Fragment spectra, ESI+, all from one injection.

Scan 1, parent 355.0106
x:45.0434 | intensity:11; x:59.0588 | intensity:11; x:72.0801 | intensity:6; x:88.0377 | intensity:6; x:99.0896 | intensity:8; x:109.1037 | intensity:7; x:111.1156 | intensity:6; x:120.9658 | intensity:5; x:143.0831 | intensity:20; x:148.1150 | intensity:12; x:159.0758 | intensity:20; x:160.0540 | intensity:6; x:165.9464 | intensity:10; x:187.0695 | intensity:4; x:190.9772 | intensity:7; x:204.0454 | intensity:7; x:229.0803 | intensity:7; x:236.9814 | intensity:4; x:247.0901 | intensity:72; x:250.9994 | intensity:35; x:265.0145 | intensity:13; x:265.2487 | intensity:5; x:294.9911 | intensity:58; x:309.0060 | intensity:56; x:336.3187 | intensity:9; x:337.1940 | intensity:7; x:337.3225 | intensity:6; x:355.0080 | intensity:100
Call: Tentative composition C15H10ClF2N2O2S+.

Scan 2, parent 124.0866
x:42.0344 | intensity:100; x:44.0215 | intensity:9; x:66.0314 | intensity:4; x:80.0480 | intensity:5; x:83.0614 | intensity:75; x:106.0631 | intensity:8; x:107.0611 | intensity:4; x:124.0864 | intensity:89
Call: Tentative composition C6H10N3+. This spectrum alone may not be enough to confirm it.
Annotated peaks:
  42.0344 = C2H4N+ (loss of C4H6N2)
  124.0864 = C6H10N3+ (precursor)

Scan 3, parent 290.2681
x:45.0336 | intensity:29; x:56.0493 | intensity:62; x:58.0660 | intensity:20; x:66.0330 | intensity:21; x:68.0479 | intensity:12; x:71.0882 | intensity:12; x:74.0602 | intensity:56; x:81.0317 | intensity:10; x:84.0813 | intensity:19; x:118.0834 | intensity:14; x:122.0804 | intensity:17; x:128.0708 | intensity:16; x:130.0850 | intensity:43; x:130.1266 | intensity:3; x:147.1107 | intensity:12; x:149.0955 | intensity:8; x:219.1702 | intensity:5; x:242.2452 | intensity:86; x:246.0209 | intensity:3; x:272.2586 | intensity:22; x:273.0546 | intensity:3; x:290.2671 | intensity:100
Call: Tentative composition C16H36NO3+.
Annotated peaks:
  45.0336 = C2H5O+
  56.0493 = C3H6N+
  58.0660 = C3H8N+
  66.0330 = C4H4N+
  74.0602 = C3H8NO+
  84.0813 = C5H10N+
  122.0804 = C4H12NO3+
  130.0850 = C6H12NO2+
  272.2586 = C16H34NO2+ (loss of H2O)
  290.2671 = C16H36NO3+ (precursor)

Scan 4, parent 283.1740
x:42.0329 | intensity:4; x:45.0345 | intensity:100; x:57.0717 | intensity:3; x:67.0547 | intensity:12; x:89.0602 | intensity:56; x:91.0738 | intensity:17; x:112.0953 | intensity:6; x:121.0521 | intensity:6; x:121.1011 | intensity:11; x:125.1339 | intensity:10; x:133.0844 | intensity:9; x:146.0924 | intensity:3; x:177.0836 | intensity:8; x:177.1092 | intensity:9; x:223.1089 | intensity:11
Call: Tentative composition C12H27O7+. This spectrum alone may not be enough to confirm it.
Annotated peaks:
  45.0345 = C2H5O+
  67.0547 = C5H7+
  89.0602 = C4H9O2+
  121.1011 = C9H13+
Chance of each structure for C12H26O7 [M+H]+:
  Hexaethylene glycol, OCCOCCOCCOCCOCCOCCO, p=40%
  COCCOCCOCCOCCOCCOCO, p=6%
  not listed, p=54%

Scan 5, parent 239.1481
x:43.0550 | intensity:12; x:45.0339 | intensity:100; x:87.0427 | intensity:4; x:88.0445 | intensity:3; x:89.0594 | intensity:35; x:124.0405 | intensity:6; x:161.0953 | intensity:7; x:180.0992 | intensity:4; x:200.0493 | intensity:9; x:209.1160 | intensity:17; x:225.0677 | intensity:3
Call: Tentative formulas, best first: C10H23O6+, score 0.63; C11H19N4O2+, score 0.09. The first would be C10H22O6 as [M+H]+. Assuming C10H23O6+: assigned ions: 89.0594 C4H9O2+, 45.0339 C2H5O+, 43.0550 C3H7+.

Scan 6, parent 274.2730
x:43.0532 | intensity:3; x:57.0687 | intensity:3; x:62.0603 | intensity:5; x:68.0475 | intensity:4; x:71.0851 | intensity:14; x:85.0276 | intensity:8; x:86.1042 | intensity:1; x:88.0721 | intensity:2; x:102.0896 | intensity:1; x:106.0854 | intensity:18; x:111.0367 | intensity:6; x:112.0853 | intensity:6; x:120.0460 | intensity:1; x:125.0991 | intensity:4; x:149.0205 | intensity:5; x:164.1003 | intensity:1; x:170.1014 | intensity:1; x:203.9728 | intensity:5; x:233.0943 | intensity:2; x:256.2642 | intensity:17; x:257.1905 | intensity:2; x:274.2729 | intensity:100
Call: C16H36NO2+; most likely C16H35NO2 as [M+H]+. No structure assigned.
Annotated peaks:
  43.0532 = C3H7+
  57.0687 = C4H9+
  62.0603 = C2H8NO+
  71.0851 = C5H11+
  106.0854 = C4H12NO2+
  256.2642 = C16H34NO+ (loss of H2O)
  274.2729 = C16H36NO2+ (precursor)
Chance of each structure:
  Lauryldiethanolamine, CCCCCCCCCCCCN(CCO)CCO as [M+H]+, p=22%
  Palmitic acid, CCCCCCCCCCCCCCCC(=O)O as [M+NH4]+, p=4%
  not listed, p=74%

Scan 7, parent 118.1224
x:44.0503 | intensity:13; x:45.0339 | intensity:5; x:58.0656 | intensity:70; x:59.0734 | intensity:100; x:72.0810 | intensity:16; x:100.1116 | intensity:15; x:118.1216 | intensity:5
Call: Likely N,N-Diethylethanolamine, CCN(CC)CCO (C6H15NO, [M+H]+). Class: Organonitrogen compounds.
Annotated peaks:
  44.0503 = C2H6N+ (loss of C4H10O)
  45.0339 = C2H5O+ (loss of C4H11N)
  58.0656 = C3H8N+ (loss of C3H8O)
  72.0810 = C4H10N+ (loss of C2H6O)
  100.1116 = C6H14N+ (loss of H2O)
  118.1216 = C6H16NO+ (precursor)
Chance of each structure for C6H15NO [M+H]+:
  N,N-Diethylethanolamine, CCN(CC)CCO, p=80%
  not listed, p=20%

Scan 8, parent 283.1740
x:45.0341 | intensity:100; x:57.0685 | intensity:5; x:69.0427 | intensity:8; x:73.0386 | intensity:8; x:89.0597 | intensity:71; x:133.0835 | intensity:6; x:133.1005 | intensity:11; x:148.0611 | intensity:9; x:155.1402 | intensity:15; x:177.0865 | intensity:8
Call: Tentatively Hexaethylene glycol, OCCOCCOCCOCCOCCOCCO (C12H26O7, [M+H]+). This spectrum alone may not be enough to confirm it.
Annotated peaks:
  45.0341 = C2H5O+
  89.0597 = C4H9O2+
  133.1005 = C10H13+
Chance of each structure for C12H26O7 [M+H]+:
  Hexaethylene glycol, OCCOCCOCCOCCOCCOCCO, p=58%
  not listed, p=42%

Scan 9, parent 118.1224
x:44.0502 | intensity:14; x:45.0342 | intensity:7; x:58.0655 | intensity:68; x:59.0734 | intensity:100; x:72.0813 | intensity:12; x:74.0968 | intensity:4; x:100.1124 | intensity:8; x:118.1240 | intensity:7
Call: Likely N,N-Diethylethanolamine, CCN(CC)CCO (C6H15NO, [M+H]+). Class: Organonitrogen compounds.
Annotated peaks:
  44.0502 = C2H6N+ (loss of C4H10O)
  45.0342 = C2H5O+ (loss of C4H11N)
  58.0655 = C3H8N+ (loss of C3H8O)
  72.0813 = C4H10N+ (loss of C2H6O)
  74.0968 = C4H12N+ (loss of C2H4O)
  100.1124 = C6H14N+ (loss of H2O)
Chance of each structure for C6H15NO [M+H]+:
  N,N-Diethylethanolamine, CCN(CC)CCO, p=80%
  not listed, p=20%

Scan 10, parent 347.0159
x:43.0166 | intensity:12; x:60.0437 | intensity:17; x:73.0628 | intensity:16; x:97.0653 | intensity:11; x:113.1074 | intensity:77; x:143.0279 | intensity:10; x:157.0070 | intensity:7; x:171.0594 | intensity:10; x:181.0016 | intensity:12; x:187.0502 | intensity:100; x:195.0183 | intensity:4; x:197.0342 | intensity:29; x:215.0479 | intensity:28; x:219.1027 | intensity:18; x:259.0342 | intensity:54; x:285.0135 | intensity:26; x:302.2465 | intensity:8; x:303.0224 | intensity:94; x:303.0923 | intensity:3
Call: Low-mass fragments fit 113.1074 C6H13N2+, 97.0653 C6H9O+, 60.0437 C2H6NO+.

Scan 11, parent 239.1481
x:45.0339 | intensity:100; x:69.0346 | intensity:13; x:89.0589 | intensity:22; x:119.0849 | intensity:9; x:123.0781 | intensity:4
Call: Tentative formulas, best first: C10H23O6+, score 0.62. The first would be C10H22O6 as [M+H]+. Assuming C10H23O6+: main product ions: 119.0849 C9H11+, 89.0589 C4H9O2+, 45.0339 C2H5O+.

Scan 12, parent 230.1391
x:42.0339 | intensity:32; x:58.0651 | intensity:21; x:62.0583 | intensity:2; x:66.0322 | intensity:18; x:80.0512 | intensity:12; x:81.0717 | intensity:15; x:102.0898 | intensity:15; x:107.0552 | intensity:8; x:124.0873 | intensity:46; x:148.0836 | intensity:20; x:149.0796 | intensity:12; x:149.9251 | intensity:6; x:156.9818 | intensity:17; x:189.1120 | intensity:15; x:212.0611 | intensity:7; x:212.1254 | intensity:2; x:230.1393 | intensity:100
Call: Ion formula C12H16N5+; adduct and structure open. Class: Diazines. This scan alone may not settle the call.
Annotated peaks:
  42.0339 = C2H4N+
  58.0651 = C3H8N+
  124.0873 = C6H10N3+
  189.1120 = C10H13N4+ (loss of C2H3N)
  230.1393 = C12H16N5+ (precursor)

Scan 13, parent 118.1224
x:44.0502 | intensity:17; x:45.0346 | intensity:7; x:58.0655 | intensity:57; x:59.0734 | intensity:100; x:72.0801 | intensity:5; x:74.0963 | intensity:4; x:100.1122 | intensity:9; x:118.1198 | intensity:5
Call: Likely N,N-Diethylethanolamine, CCN(CC)CCO (C6H15NO, [M+H]+). Class: Organonitrogen compounds.
Annotated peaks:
  44.0502 = C2H6N+ (loss of C4H10O)
  58.0655 = C3H8N+ (loss of C3H8O)
  72.0801 = C4H10N+ (loss of C2H6O)
  100.1122 = C6H14N+ (loss of H2O)
Chance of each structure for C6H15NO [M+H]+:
  N,N-Diethylethanolamine, CCN(CC)CCO, p=80%
  not listed, p=20%

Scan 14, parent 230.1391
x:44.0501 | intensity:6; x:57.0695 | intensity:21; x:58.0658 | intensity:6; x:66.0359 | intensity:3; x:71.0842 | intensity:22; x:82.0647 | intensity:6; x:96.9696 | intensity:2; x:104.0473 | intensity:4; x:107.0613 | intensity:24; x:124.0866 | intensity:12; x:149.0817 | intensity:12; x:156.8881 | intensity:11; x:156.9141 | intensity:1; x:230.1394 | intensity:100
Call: Tentative composition C12H16N5+. This spectrum alone may not be enough to confirm it.
Annotated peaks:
  44.0501 = C2H6N+
  57.0695 = C4H9+
  58.0658 = C3H8N+
  82.0647 = C5H8N+
  124.0866 = C6H10N3+
  149.0817 = C7H9N4+ (loss of C5H7N)
  230.1394 = C12H16N5+ (precursor)

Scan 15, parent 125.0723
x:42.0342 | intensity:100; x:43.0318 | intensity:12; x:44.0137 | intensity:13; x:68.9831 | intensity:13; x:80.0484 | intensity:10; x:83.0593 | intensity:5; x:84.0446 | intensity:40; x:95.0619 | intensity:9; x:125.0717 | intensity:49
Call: Low-mass fragments fit 84.0446 C4H6NO+, 42.0342 C2H4N+. Often a marker: 84.0446 (glutamate or glutamine fragment); isomers are possible.

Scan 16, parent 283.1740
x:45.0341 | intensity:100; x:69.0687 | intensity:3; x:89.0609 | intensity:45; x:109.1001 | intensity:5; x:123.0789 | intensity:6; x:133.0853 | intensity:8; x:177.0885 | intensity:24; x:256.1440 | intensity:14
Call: Tentatively Hexaethylene glycol, OCCOCCOCCOCCOCCOCCO (C12H26O7, [M+H]+). This spectrum alone may not be enough to confirm it.
Annotated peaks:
  45.0341 = C2H5O+
  109.1001 = C8H13+
  133.0853 = C6H13O3+
Chance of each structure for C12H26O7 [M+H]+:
  Hexaethylene glycol, OCCOCCOCCOCCOCCOCCO, p=60%
  not listed, p=40%

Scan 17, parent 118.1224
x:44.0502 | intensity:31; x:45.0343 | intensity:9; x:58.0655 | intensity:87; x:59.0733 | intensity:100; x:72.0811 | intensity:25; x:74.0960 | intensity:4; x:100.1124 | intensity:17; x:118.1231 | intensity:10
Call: Likely N,N-Diethylethanolamine, CCN(CC)CCO (C6H15NO, [M+H]+). Class: Organonitrogen compounds.
Annotated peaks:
  44.0502 = C2H6N+ (loss of C4H10O)
  45.0343 = C2H5O+ (loss of C4H11N)
  58.0655 = C3H8N+ (loss of C3H8O)
  72.0811 = C4H10N+ (loss of C2H6O)
  74.0960 = C4H12N+ (loss of C2H4O)
  100.1124 = C6H14N+ (loss of H2O)
  118.1231 = C6H16NO+ (precursor)
Chance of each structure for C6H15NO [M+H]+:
  N,N-Diethylethanolamine, CCN(CC)CCO, p=80%
  not listed, p=20%

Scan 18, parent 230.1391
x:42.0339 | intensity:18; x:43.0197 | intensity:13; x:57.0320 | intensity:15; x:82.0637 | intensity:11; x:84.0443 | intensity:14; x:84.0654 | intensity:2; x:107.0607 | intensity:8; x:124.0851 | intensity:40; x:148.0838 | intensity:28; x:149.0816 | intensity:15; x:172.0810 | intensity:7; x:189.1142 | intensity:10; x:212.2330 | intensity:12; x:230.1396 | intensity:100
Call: Tentative composition C12H16N5+. This spectrum alone may not be enough to confirm it.

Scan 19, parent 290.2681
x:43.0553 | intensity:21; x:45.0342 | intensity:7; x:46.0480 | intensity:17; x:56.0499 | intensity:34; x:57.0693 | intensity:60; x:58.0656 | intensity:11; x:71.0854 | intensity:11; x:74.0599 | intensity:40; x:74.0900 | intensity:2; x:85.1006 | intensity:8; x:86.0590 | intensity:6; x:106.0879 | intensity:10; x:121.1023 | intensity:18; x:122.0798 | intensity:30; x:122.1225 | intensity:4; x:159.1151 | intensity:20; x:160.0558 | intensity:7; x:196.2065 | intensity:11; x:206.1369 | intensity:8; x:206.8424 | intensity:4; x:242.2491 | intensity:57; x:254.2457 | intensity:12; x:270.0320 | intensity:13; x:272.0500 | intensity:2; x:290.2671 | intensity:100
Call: Ion formula C16H36NO3+; adduct and structure open. This scan alone may not settle the call.

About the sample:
Species: Homo sapiens
Instrument: 6545 Q-TOF LC/MS
Study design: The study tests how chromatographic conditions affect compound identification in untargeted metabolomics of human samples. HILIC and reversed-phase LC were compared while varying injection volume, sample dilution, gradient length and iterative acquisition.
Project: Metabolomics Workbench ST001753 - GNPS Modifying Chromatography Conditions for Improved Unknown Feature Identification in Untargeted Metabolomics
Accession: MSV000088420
